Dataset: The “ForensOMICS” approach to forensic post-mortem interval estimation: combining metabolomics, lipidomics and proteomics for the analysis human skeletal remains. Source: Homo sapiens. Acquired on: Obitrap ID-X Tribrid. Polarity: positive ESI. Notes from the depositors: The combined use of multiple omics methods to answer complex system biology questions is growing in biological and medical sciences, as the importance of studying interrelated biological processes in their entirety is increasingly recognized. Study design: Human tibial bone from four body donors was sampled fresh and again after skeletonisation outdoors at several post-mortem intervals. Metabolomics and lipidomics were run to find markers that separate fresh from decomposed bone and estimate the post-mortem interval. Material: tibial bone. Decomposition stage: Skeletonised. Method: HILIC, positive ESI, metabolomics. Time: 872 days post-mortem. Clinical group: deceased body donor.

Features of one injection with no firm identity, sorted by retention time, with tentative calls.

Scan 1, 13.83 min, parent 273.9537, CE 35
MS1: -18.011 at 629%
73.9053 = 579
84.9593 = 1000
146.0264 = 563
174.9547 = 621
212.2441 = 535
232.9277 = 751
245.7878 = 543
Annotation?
Reads as inorganic or metal-containing ion.

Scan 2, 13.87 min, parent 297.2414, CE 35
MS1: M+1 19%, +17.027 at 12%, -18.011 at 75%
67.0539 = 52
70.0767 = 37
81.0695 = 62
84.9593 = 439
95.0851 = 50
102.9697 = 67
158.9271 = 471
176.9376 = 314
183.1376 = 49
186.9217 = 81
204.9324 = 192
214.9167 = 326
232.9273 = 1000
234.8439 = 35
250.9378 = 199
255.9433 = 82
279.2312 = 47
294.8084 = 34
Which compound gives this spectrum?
Reads as inorganic or metal-containing ion.

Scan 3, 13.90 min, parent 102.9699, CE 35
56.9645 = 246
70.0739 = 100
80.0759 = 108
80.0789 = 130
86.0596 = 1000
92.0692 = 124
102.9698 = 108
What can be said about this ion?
Neutral losses: CH2O2 to 56.9645. No formula scored well. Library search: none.

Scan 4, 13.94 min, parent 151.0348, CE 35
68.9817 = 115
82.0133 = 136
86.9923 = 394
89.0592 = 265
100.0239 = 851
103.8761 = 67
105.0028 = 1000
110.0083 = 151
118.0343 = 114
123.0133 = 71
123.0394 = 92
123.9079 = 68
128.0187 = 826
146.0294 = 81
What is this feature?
Probably not a sample metabolite as such: magnesium adduct ion, MgC5H7N2O2+. The spectrum may be mixed.

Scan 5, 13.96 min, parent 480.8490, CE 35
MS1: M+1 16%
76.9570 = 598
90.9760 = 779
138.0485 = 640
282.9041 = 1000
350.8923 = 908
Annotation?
Reads as inorganic or metal-containing ion.

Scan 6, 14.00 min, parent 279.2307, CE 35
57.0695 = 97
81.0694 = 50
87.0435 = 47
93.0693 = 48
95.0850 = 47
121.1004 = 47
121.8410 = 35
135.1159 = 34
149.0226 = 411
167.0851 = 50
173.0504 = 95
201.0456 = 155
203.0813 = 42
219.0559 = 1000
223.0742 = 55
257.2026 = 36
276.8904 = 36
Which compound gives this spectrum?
Ion formula probably C18H31O2+. The call may need more than this one scan. The spectrum may be mixed.

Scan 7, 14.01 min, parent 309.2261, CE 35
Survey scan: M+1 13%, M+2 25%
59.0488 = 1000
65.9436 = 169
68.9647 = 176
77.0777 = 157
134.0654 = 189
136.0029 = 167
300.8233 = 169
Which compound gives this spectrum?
[M+H]+ of C15H32O6; best candidate, uncertain: PPG (5), CC(O)COC(C)COC(C)COC(C)COC(C)CO. Some main peaks are unassigned, so the spectrum may be mixed.

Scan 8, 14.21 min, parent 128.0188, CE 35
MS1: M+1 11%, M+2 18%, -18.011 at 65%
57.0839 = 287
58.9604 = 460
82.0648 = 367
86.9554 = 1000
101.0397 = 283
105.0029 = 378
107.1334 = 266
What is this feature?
Reads as inorganic or metal-containing ion. This scan alone may not settle the call.

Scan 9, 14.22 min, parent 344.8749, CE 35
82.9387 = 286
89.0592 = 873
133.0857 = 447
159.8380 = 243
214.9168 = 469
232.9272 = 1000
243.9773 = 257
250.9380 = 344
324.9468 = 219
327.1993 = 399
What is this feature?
Reads as inorganic or metal-containing ion. This scan alone may not settle the call. The spectrum may be mixed.

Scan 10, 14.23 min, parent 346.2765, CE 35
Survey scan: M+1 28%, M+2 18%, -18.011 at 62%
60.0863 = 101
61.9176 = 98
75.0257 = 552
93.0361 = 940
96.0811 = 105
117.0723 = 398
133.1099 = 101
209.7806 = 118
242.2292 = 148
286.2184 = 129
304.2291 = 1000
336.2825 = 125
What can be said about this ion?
Neutral losses: C3H6 to 304.2291. Tentative formulas, best first: C19H40NO2S+ (score 0.28, explains 61%). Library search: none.

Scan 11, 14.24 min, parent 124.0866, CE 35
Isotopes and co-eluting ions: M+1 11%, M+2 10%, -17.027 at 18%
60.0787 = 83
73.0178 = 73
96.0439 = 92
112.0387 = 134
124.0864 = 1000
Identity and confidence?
Ion formula probably C6H10N3+. This scan alone may not settle the call.

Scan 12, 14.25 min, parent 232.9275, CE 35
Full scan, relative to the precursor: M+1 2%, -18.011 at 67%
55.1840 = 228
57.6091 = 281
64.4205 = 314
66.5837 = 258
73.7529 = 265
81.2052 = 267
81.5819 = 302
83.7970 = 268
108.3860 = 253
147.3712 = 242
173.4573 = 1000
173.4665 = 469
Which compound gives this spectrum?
Ion formula probably C5H3ClNaO5S+. Another ion of the same compound would help confirm this. Some main peaks are unassigned, so the spectrum may be mixed.

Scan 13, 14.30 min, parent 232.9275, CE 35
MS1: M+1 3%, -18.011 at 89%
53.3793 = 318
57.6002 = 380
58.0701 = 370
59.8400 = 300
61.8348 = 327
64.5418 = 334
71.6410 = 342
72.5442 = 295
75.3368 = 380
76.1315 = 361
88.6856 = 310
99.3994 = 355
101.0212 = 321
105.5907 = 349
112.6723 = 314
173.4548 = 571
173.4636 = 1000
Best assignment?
Ion formula probably C5H3ClNaO5S+. Another ion of the same compound would help confirm this. Some main peaks are unassigned, so the spectrum may be mixed.

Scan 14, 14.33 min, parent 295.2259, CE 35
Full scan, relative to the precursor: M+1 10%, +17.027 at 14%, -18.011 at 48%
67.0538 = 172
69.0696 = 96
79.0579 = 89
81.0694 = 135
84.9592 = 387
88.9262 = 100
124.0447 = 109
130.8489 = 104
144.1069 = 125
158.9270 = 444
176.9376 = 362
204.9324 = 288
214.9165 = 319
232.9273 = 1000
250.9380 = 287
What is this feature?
The ion is C18H31O3+. This scan alone may not settle the call. Some main peaks are unassigned, so the spectrum may be mixed.

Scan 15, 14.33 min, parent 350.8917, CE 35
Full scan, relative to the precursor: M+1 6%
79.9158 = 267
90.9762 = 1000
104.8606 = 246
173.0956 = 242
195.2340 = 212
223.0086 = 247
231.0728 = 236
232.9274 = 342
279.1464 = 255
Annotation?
Reads as inorganic or metal-containing ion. This scan alone may not settle the call.

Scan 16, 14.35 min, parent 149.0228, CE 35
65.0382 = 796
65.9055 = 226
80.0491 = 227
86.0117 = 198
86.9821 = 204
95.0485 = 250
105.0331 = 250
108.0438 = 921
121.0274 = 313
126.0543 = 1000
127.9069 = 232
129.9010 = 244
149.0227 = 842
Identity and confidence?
Ion formula probably C8H5O3+. This scan alone may not settle the call. Some main peaks are unassigned, so the spectrum may be mixed. The spectrum may be mixed.

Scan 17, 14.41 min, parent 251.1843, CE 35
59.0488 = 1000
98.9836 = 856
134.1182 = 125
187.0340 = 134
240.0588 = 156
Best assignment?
The ion is C12H27O5+. This scan alone may not settle the call. Some main peaks are unassigned, so the spectrum may be mixed. The spectrum may be mixed.

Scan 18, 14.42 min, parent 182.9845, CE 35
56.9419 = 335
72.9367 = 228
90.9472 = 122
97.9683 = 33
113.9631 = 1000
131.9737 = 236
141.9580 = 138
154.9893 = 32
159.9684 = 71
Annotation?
Reads as inorganic or metal-containing ion.

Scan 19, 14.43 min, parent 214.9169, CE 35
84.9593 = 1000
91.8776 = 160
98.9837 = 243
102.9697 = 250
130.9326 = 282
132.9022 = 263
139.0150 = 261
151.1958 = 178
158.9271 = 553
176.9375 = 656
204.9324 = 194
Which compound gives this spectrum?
Reads as inorganic or metal-containing ion.
